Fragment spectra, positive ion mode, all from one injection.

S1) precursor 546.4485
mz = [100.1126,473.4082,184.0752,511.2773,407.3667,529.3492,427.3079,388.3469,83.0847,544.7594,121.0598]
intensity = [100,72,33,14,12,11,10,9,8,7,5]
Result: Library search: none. Formula: undetermined. Fragments with one fitting formula: 100.1126 C6H14N+, 83.0847 C6H11+. Observed at 5.4 min.

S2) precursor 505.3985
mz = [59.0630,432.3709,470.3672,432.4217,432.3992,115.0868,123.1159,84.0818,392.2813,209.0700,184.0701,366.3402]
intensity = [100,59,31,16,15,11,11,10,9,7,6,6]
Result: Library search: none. Formula: undetermined. Fragments with one fitting formula: 115.0868 C5H11N2O+, 84.0818 C5H10N+. Observed at 5.4 min.

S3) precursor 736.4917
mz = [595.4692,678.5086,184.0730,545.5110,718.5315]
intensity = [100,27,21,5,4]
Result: The ion is C41H71NO8P+. Observed at 5.4 min.

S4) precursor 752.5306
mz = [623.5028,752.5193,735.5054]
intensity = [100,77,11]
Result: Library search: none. Candidate ion formulas, none certain: C42H74NO10+ 0.33. Mass differences fit NH3 to 735.5054. Observed at 5.4 min.

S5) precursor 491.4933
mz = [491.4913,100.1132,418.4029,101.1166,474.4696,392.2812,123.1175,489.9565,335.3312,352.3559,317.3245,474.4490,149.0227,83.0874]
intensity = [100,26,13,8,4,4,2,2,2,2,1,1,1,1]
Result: C32H63N2O+; most likely C32H62N2O as [M+H]+. No structure assigned. (p = 0.81). Observed at 5.5 min.
Possible structures for C32H62N2O [M+H]+ (probability): 0.13 CCCCCCCCC=CCCCCCCCCCCCCC(=O)NC1CC(C)(C)NC(C)(C)C1 (in silico); 0.87 other
Assigned peaks: 491.4913 C32H63N2O+ (precursor); 474.4696 C32H60NO+ loss of NH3; 418.4029 C28H52NO+ loss of C4H11N; 352.3559 C23H46NO+; 335.3312 C23H43O+; 123.1175 C9H15+; 100.1132 C6H14N+

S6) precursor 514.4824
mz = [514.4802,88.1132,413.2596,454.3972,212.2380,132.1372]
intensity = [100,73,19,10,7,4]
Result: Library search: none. Candidate ion formulas, none certain: C31H64NO4+ 0.84. Fragments with one fitting formula: 88.1132 C5H14N+. Observed at 5.5 min.

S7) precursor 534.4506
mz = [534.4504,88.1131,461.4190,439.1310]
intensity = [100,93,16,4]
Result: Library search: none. Candidate ion formulas, none certain: C33H60NO4+ 0.56. Fragments with one fitting formula: 88.1131 C5H14N+. Observed at 5.5 min.

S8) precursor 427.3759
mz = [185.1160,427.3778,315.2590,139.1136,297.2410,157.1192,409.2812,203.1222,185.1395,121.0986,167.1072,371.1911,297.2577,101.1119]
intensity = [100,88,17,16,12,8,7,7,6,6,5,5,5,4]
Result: C26H51O4+; most likely C26H50O4 as [M+H]+. No structure assigned. Likely class: Fatty Acyls. A better scan would help confirm this. (p = 0.92). Observed at 5.5 min.
Possible structures for C26H50O4 [M+H]+ (probability): 0.06 bis (2ethylhexyl) sebacate, CCCCC(CC)COC(=O)CCCCCCCCC(=O)OCC(CC)CCCC; 0.05 Dioctyl sebacate, CCCCCCCCOC(=O)CCCCCCCCC(=O)OCCCCCCCC; 0.89 other
Assigned peaks: 427.3778 C26H51O4+ (precursor); 297.2410 C18H33O3+; 185.1160 C10H17O3+; 167.1072 C10H15O2+

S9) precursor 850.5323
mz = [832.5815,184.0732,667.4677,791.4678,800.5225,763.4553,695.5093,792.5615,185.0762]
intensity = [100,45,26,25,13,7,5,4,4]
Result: Best ion formula, uncertain: C48H78NNaO8P+. Likely class: Glycerophospholipids. A better scan would help confirm this. (p = 0.84). Observed at 5.5 min.
Assigned peaks: 791.4678 C45H69NaO8P+ loss of C3H9N

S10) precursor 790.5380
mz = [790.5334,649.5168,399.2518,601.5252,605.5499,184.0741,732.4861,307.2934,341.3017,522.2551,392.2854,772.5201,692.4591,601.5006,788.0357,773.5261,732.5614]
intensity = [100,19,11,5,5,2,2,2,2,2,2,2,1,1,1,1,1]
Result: Best ion formula, uncertain: C45H77NO8P+. Observed at 5.6 min.

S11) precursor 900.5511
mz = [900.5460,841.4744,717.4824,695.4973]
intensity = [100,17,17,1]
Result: Probably PC 44:12, C52H80NO8P, as [M+Na]+. This ion alone may not settle the call. (p = 0.82). Observed at 5.6 min.
Assigned peaks: 900.5460 C52H80NNaO8P+ (precursor); 841.4744 C49H71NaO8P+ loss of C3H9N

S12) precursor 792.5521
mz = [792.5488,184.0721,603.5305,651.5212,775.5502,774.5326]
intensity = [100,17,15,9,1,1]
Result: Best ion formula, uncertain: C45H79NO8P+. (p = 0.79). Observed at 5.9 min.
Assigned peaks: 792.5488 C45H79NO8P+ (precursor); 184.0721 C5H15NO4P+

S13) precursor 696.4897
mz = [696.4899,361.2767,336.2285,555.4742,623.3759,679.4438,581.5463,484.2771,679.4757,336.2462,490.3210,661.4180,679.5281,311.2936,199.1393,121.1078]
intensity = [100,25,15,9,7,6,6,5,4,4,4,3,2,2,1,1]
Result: Tentatively the lipid PE O-34:5 (C39H70NO7P, [M+H]+). A better scan would help confirm this. (p = 0.62). Observed at 5.9 min.
Assigned peaks: 696.4899 C39H71NO7P+ (precursor); 555.4742 C37H63O3+; 490.3210 C29H47O4P+•; 361.2767 C26H35N+•; 336.2285 C16H35NO4P+; 311.2936 C20H39O2+

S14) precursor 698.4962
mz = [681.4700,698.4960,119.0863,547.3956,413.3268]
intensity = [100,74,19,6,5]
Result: Best ion formula, uncertain: C42H68NO7+. (p = 0.58). Observed at 6.1 min.
Possible structures for C42H64O7 [M+NH4]+ (probability): 0.14 CCCCCCCCCCCCCCCCCC(=O)OCC(O)C1OC(c2ccc(C)c(C)c2)OC2COC(c3ccc(C)c(C)c3)OC21; 0.86 other
Assigned peaks: 698.4960 C42H68NO7+ (precursor); 681.4700 C42H65O7+ loss of NH3; 547.3956 C33H55O6+; 413.3268 C24H45O5+; 119.0863 C9H11+

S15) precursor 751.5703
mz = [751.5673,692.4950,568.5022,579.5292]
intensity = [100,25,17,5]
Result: Probably SM 36:2;O2, C41H81N2O6P, as [M+Na]+. (p = 0.79). Observed at 6.1 min.
Assigned peaks: 751.5673 C41H81N2NaO6P+ (precursor); 692.4950 C38H72NNaO6P+ loss of C3H9N

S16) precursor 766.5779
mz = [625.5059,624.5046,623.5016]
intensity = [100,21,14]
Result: Best ion formula, uncertain: C44H81NO7P+. Observed at 6.2 min.

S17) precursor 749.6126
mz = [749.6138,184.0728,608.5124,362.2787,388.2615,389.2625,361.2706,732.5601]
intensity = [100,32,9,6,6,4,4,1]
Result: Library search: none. Candidate ion formulas, none certain: C41H86N2O7P+ 0.14. Observed at 6.2 min.

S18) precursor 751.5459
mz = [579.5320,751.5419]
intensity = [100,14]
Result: Best ion formula, uncertain: C40H80O10P+. Observed at 6.2 min.
Assigned peaks: 751.5419 C40H80O10P+ (precursor); 579.5320 C37H71O4+

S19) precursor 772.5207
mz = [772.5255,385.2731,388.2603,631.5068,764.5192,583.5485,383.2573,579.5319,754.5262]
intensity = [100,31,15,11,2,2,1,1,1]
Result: Probably PE O-40:9, C45H74NO7P, as [M+H]+. (p = 0.71). Observed at 6.2 min.
Assigned peaks: 772.5255 C45H75NO7P+ (precursor); 583.5485 C40H71O2+; 579.5319 C37H71O4+; 388.2603 C20H39NO4P+

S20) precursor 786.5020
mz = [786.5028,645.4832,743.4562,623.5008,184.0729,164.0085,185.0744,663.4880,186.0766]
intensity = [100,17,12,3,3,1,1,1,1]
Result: Best ion formula, uncertain: C43H74NNaO8P+. Observed at 6.2 min.

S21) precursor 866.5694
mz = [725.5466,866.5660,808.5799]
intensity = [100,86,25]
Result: The ion is C51H81NO8P+. Observed at 6.4 min.

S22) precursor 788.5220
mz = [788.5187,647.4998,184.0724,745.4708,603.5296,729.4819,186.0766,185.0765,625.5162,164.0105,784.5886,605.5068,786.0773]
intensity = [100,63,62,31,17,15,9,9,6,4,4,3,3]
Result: Best ion formula, uncertain: C43H76NNaO8P+. (p = 0.66). Observed at 6.5 min.
Assigned peaks: 788.5187 C43H76NNaO8P+ (precursor); 647.4998 C41H68NaO4+

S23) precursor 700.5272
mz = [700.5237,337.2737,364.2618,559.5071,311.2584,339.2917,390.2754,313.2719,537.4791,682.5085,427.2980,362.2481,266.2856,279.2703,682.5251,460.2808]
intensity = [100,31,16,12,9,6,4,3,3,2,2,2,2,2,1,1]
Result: Tentatively the lipid PE O-34:3 (C39H74NO7P, [M+H]+). (p = 0.55). Observed at 6.6 min.
Assigned peaks: 700.5237 C39H75NO7P+ (precursor); 559.5071 C37H67O3+; 460.2808 C23H43NO6P+; 427.2980 C24H44O4P+; 390.2754 C20H41NO4P+; 362.2481 C25H32NO+; 337.2737 C21H37O3+; 313.2719 C19H37O3+; 311.2584 C19H35O3+; 266.2856 C18H36N+

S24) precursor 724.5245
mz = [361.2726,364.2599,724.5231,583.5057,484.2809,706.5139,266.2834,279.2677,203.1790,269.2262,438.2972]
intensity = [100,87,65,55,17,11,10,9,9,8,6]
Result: Tentatively the lipid PE O-36:5 (C41H74NO7P, [M+H]+). (p = 0.59). Observed at 6.7 min.
Assigned peaks: 724.5231 C41H75NO7P+ (precursor); 706.5139 C41H73NO6P+ loss of H2O; 583.5057 C39H67O3+; 484.2809 C25H43NO6P+; 438.2972 C21H45NO6P+; 364.2599 C18H39NO4P+; 361.2726 C23H37O3+; 279.2677 C19H35O+; 269.2262 C20H29+; 266.2834 C18H36N+; 203.1790 C15H23+

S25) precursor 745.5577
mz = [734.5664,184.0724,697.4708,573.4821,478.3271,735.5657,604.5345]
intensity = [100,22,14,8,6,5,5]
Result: Best ion formula, uncertain: C43H78NaO8+. This ion alone may not settle the call. Some main peaks are unassigned, so the spectrum may be mixed. Observed at 6.7 min.

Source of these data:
Organism or sample type: Mus musculus
Enos background: +/+
Health: diabetic
Genotype: db/db
Material: retina
Project: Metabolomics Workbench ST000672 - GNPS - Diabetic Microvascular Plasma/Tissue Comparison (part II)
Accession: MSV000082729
